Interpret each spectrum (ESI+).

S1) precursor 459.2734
strong (>30%): 191.106 [C12H15O2+ (*C(C)(C)c1ccc(OCC2CO2)cc1)]
medium (5-30%): 135.080 [C9H11O+] 173.096 [C12H13O+] 192.110
weak (<5%): 101.060 107.049 161.096 235.132 309.205 [C18H29O4+ (*C(C)(C)c1ccc(OCC(O)COCCOCCCC)cc1)] 323.163
[M+H]+ of C27H38O6, probably CCCCOCCOCC(O)COc1ccc(C(C)(C)c2ccc(OCC3CO3)cc2)cc1. Likely class: Benzene and substituted derivatives. Retention time: 6.7 min.
Chance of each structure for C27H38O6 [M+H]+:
CCCCOCCOCC(O)COc1ccc(C(C)(C)c2ccc(OCC3CO3)cc2)cc1 (0.71)
not listed (0.29)

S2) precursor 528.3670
strong (>30%): 69.070 [C5H9+] 186.149 [C10H20NO2+] 377.319 [C28H41+ loss of C4H9NO5]
medium (5-30%): 57.070 [C4H9+] 81.070 [C6H9+] 83.085 [C6H11+] 88.039 [C3H6NO2+] 95.085 [C7H11+] 125.132 [C9H17+] 134.045 [C4H8NO4+] 157.101 [C12H13+] 159.116 [C12H15+] 200.164 [C11H22NO2+] 253.195 [C19H25+] 271.205 [C19H27O+] 326.304 [C20H40NO2+] 395.330 [C28H43O+ loss of C4H7NO4] 487.230
Ion formula probably C32H50NO5+. Another ion of the same compound would help confirm this. Retention time: 6.7 min.

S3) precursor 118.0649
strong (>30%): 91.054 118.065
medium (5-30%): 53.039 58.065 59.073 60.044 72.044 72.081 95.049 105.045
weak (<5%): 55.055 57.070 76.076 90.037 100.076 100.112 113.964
Ion formula probably C8H8N+. Retention time: 6.8 min.

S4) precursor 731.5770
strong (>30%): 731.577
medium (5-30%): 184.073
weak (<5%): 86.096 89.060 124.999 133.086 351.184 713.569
Fragments with one fitting formula: 89.060 C4H9O2+, 86.096 C5H12N+. No confident formula. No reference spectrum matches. Retention time: 6.8 min.

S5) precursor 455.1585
strong (>30%): 455.158 [C24H29ClNaO5+ (precursor)]
medium (5-30%): 179.068 [C8H12NaO3+]
weak (<5%): 57.070 [C4H9+] 59.061 69.034 [C4H5O+] 69.070 [C5H9+] 71.085 [C5H11+] 81.070 [C6H9+] 83.049 [C5H7O+] 83.085 [C6H11+] 89.060 95.085 [C7H11+] 119.085 [C9H11+] 133.086 135.080 [C9H11O+] 195.174 [C13H23O+] 263.127 [C15H19O4+ loss of C9H10ClNaO] 282.278
Ion formula probably C24H29ClNaO5+. Retention time: 6.8 min.

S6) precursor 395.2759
strong (>30%): 395.276 [C21H40NaO5+ (precursor)]
medium (5-30%): 69.070 [C5H9+]
weak (<5%): 57.070 [C4H9+] 67.054 [C5H7+] 81.070 [C6H9+] 83.085 [C6H11+] 93.070 [C7H9+] 95.085 [C7H11+] 107.085 [C8H11+] 109.101 [C8H13+] 117.054 [C5H9O3+] 125.132 [C9H17+] 135.116 [C10H15+] 147.117 [C11H15+] 157.101 [C12H13+] 159.116 [C12H15+] 175.112 [C12H15O+] 182.118
Ion formula probably C21H40NaO5+. This scan alone may not settle the call. Retention time: 6.8 min.

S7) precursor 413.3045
strong (>30%): 269.189 [C19H25O+ loss of C8H16O2] 271.205 [C19H27O+ loss of C8H14O2] 413.304 [C27H41O3+ (precursor)]
medium (5-30%): 69.070 [C5H9+] 95.085 [C7H11+] 97.065 [C6H9O+] 107.085 [C8H11+] 109.065 [C7H9O+] 119.085 [C9H11+] 145.101 [C11H13+] 147.117 [C11H15+] 161.132 [C12H17+] 173.132 [C13H17+] 182.117 214.107 253.195 [C19H25+ loss of C8H16O3] 270.193 272.208
Ion C27H41O3+, likely [M+H]+ of C27H40O3; structure open. Retention time: 6.8 min.

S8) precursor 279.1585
strong (>30%): 149.023 [C8H5O3+ loss of C8H18O]
medium (5-30%): 57.070 [C4H9+] 67.054 [C5H7+] 81.070 [C6H9+ loss of C10H14O4] 95.085 [C7H11+ loss of C9H12O4] 150.026
weak (<5%): 71.085 [C5H11+] 99.080 [C6H11O+ loss of C10H12O3] 109.101 123.117 140.034 147.117 167.033 190.049
Tentatively Dibutyl phthalate, CCCCOC(=O)c1ccccc1C(=O)OCCCC or a related isomer (C16H22O4, [M+H]+). Likely class: Benzene and substituted derivatives. Retention time: 6.9 min.
Chance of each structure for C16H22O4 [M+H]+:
Dibutyl phthalate, CCCCOC(=O)c1ccccc1C(=O)OCCCC (0.65)
Diisobutyl phthalate, CC(C)COC(=O)c1ccccc1C(=O)OCC(C)C (0.06)
not listed (0.29)

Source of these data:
Species: Alternaria
Mass spectrometer: Q Exactive
Study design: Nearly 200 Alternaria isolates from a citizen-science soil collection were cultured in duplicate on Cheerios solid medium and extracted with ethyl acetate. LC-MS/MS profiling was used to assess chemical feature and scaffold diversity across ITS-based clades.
Extract: ethyl acetate
Method: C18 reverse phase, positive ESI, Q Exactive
Time: 3 weeks
Material: fungal culture extract
Study: Chemical and Genetic Fungal Diversity
